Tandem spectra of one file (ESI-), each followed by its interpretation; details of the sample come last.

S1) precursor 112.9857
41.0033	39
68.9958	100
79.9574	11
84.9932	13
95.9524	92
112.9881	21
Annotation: Neutral losses: CO2 to 68.9958. Low-mass fragments fit 41.0033 C2HO-. The spectrum may be mixed. Elutes at 58 s. CE 77.

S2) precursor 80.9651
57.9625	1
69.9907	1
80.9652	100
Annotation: Tentative composition HO3S-. May be an in-source fragment. Elutes at 50 s. CE 77.

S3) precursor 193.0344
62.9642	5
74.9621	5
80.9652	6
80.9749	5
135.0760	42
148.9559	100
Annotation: Reads as inorganic or metal-containing ion. The spectrum may be mixed. Elutes at 60 s. CE 77.

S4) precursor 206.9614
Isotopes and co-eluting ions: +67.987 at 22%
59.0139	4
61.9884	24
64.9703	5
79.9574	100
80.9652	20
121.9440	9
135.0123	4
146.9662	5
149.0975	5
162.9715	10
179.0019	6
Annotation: Reads as inorganic or metal-containing ion. Elutes at 54 s. CE 77.

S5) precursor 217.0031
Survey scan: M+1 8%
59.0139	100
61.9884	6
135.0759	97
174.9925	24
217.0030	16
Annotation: Neutral losses: C2H2O to 174.9925. Low-mass fragments fit 59.0139 C2H3O2-. Elutes at 47 s. CE 77.

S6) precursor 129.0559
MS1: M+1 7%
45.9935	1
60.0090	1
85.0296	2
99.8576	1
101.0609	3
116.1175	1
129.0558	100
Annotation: Tentatively 2-Oxohexanoic acid, CCCCC(=O)C(=O)O (C6H10O3, [M-H]-). Likely class: Keto acids and derivatives. Elutes at 57 s. CE 77.
Peaks: 129.0558 = precursor; 101.0609 = C5H9O2- loss of CO; 85.0296 = C4H5O2- loss of C2H4O
Ranked candidates for C6H10O3 [M-H]-: 2-Oxohexanoic acid, CCCCC(=O)C(=O)O: 0.51; 4-methyl-2-oxopentanoic acid, CC(C)CC(=O)C(=O)O: 0.05; other: 0.44

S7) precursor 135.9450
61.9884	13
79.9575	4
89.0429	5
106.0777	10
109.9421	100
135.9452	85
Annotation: Reads as inorganic or metal-containing ion. The spectrum may be mixed. Elutes at 52 s. CE 77.

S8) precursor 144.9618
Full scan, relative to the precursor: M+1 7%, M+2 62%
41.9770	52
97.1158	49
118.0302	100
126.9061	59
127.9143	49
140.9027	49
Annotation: The ion is C6H3Cl2-. May be an in-source fragment. Much of the strong signal is not assigned to this ion. Elutes at 62 s. CE 77.

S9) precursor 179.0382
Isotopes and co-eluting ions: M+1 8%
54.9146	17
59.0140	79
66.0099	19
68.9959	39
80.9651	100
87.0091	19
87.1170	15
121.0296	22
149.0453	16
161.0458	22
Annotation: Low-mass fragments fit 87.0091 C3H3O3-, 59.0140 C2H3O2-. Elutes at 50 s. CE 77.

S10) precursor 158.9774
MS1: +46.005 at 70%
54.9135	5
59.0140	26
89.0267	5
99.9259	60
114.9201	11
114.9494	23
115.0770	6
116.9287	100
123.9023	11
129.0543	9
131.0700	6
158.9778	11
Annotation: The ion is C7H5Cl2-. May be an in-source fragment. Much of the strong signal is not assigned to this ion. Elutes at 53 s. CE 77.

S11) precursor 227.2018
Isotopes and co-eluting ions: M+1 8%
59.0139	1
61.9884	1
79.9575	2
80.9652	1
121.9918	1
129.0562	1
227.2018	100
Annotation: The ion is C14H27O2-. Elutes at 54 s. CE 77.

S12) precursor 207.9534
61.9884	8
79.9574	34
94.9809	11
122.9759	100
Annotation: Reads as inorganic or metal-containing ion. Elutes at 66 s. CE 77.

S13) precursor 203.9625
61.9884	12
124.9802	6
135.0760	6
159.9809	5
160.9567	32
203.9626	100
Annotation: Neutral losses: HNCO to 160.9567. Elutes at 60 s. CE 77.

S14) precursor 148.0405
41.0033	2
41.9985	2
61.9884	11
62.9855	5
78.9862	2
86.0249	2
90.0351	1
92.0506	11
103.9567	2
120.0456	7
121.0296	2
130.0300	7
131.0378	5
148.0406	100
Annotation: The ion is C8H6NO2-. Likely class: Indoles and derivatives. Elutes at 55 s. CE 77.
Peaks: 148.0406 = precursor; 131.0378 = C8H5NO-•; 121.0296 = C7H5O2- loss of HCN; 120.0456 = C7H6NO- loss of CO; 92.0506 = C6H6N- loss of C2O2; 90.0351 = C6H4N- loss of C2H2O2; 41.9985 = CNO- loss of C7H6O; 41.0033 = C2HO- loss of C6H5NO

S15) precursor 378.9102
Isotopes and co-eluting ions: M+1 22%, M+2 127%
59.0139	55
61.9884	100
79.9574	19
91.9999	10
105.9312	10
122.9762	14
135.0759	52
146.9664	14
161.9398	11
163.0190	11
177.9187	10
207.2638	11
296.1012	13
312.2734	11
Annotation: The ion is C14H7Cl4O4-. This ion alone may not settle the call. Much of the strong signal is not assigned to this ion. Elutes at 60 s. CE 77.

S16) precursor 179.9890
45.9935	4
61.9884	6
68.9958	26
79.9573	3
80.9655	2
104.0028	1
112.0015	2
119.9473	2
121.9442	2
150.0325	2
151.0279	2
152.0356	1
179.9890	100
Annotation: Tentative composition C3F6NO-. This scan alone may not settle the call. Elutes at 49 s. CE 77.
Peaks: 179.9890 = precursor; 68.9958 = CF3- loss of C2F3NO

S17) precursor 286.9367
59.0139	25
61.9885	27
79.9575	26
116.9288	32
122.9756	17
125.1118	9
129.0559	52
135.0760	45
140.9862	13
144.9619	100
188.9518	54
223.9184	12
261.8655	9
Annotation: Reads as inorganic or metal-containing ion. This scan alone may not settle the call. Elutes at 62 s. CE 77.

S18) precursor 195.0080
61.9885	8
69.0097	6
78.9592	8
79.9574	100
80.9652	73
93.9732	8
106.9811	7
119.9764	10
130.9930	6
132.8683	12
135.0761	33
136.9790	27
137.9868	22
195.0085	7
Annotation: Ion C4H7N2O5S-, likely [M-H]- of C4H8N2O5S; structure open. Elutes at 64 s. CE 77.
Peaks: 195.0085 = precursor; 137.9868 = C2H4NO4S- loss of C2H3NO; 130.9930 = C3H3N2O2S- loss of CH2O2 + H2O; 119.9764 = C2H2NO3S- loss of C2H5NO2; 106.9811 = C2H3O3S- loss of C2H4N2O2; 80.9652 = HO3S- loss of C4H6N2O2; 69.0097 = C2HN2O- loss of C2H6O4S

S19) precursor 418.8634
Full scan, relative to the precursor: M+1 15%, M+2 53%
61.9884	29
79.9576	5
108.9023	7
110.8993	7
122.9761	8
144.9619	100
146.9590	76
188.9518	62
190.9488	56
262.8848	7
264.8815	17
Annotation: Reads as inorganic or metal-containing ion. Elutes at 63 s. CE 77.

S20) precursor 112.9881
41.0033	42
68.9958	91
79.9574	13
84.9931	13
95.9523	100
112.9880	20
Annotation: Low-mass fragments fit 41.0033 C2HO-. The spectrum may be mixed. Elutes at 57 s. CE 77.

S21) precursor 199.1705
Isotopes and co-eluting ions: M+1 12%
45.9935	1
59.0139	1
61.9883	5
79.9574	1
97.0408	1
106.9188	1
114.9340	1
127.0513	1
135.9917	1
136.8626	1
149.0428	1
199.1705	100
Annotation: Tentative composition C12H23O2-. Elutes at 58 s. CE 77.

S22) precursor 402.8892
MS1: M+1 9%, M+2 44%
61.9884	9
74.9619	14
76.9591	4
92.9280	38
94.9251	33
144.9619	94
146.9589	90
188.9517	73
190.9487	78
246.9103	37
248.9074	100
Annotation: Reads as inorganic or metal-containing ion. Elutes at 59 s. CE 77.

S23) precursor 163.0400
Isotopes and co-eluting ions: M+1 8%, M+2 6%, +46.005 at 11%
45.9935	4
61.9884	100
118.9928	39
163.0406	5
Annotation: The ion is C9H7O3-. Much of the strong signal is not assigned to this ion. Elutes at 48 s. CE 77.

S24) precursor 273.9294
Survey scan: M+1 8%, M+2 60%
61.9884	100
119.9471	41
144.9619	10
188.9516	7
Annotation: Reads as inorganic or metal-containing ion. Elutes at 68 s. CE 77.

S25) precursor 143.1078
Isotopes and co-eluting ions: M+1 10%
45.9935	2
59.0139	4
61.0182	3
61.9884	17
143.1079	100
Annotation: The ion is C8H15O2-. Elutes at 48 s. CE 77.

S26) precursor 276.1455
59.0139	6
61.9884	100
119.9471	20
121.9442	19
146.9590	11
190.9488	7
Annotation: Tentative formulas, best first: C12H22NO6- (41% of fragment height). Low-mass fragments fit 59.0139 C2H3O2-. The spectrum may be mixed. Elutes at 67 s. CE 77.

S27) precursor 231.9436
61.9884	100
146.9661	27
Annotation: Reads as inorganic or metal-containing ion. Elutes at 55 s. CE 77.

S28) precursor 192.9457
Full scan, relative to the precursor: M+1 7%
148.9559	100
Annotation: Reads as inorganic or metal-containing ion. This scan alone may not settle the call. Elutes at 66 s. CE 77.

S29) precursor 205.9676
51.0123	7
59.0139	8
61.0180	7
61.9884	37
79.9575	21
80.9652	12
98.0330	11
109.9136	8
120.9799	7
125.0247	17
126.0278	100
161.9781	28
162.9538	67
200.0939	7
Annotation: Neutral losses: CO2 to 161.9781. Elutes at 50 s. CE 77.

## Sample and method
Source: Mus musculus
Acquired on: Thermo orbitrap exploris 240
Study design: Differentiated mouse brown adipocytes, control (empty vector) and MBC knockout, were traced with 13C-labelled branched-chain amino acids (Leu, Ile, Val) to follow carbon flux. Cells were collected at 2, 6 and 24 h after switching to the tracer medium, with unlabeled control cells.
Run details: genotype: control (empty vector); treatment: 13C-labelled BCAA (Leu, Ile, Val) tracer; time: 2 h; material: differentiated brown adipocytes; chromatography: HILIC; ACQUITY UPLC BEH Amide (100 × 2.1mm, 1.7um)
Project: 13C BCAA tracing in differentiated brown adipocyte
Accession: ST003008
